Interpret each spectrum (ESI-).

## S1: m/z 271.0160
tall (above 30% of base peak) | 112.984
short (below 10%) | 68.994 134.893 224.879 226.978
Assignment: Reads as inorganic or metal-containing ion. Eluted at 1758 s. Collision energy 21.5.

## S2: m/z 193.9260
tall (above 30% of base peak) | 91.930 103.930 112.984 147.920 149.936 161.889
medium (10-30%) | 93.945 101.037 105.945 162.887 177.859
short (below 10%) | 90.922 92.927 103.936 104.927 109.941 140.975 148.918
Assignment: Reads as inorganic or metal-containing ion. Eluted at 1759 s. Collision energy 21.5.

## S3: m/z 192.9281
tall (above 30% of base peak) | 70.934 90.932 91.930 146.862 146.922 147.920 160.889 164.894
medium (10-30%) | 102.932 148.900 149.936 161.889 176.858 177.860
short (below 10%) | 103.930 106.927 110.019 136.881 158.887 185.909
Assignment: Reads as inorganic or metal-containing ion. Eluted at 1759 s. Collision energy 21.5.

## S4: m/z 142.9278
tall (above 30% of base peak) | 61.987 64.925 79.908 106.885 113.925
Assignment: Reads as inorganic or metal-containing ion. Eluted at 1759 s. Collision energy 21.5.

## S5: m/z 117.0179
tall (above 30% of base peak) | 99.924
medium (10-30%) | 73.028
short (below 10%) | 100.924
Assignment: Reads as inorganic or metal-containing ion. The spectrum may be mixed. Eluted at 1760 s. Collision energy 21.5.

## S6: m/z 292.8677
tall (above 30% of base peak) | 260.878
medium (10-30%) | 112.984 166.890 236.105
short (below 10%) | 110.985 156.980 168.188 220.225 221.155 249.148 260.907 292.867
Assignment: Reads as inorganic or metal-containing ion. Eluted at 1760 s. Collision energy 21.5.

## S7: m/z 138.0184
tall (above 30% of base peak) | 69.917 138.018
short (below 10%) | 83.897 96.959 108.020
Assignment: Reads as inorganic or metal-containing ion. Eluted at 1760 s. Collision energy 21.5.

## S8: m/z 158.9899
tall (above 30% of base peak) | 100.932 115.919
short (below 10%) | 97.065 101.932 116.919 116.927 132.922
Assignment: Reads as inorganic or metal-containing ion. The spectrum may be mixed. Eluted at 1761 s. Collision energy 21.5.

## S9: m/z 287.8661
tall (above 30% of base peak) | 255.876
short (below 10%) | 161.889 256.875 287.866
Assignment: Reads as inorganic or metal-containing ion. A better scan would help confirm this. Eluted at 1762 s. Collision energy 21.5.

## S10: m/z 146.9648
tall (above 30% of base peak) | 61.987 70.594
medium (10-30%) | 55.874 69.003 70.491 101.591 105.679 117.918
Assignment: Reads as inorganic or metal-containing ion. A better scan would help confirm this. Eluted at 1762 s. Collision energy 21.5.

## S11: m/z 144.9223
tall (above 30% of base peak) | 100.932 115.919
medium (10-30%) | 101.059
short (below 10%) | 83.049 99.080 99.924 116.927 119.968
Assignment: Reads as inorganic or metal-containing ion. Eluted at 1763 s. Collision energy 21.5.

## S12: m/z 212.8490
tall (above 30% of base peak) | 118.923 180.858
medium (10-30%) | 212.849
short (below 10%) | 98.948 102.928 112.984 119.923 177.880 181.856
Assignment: Reads as inorganic or metal-containing ion. The spectrum may be mixed. Eluted at 1763 s. Collision energy 21.5.

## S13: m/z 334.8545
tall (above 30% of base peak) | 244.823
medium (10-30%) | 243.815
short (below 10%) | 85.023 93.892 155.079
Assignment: Reads as inorganic or metal-containing ion. Eluted at 1764 s. Collision energy 21.5.

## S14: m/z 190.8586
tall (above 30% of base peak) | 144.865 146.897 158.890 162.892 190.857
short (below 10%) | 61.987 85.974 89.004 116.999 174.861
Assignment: Reads as inorganic or metal-containing ion. The spectrum may be mixed. Eluted at 1764 s. Collision energy 21.5.

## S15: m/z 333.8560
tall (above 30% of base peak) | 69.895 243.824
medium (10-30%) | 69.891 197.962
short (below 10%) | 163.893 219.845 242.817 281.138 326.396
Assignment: Reads as inorganic or metal-containing ion. Eluted at 1765 s. Collision energy 21.5.

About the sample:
Organism: Solanum lycopersicum
Acquired on: Thermo Q Exactive Plus Orbitrap
Material: roots
Method: C30 reversed phase, negative mode
Treatment: control (no waterlogging)
Extract: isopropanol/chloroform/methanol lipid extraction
Strain: Moneymaker
This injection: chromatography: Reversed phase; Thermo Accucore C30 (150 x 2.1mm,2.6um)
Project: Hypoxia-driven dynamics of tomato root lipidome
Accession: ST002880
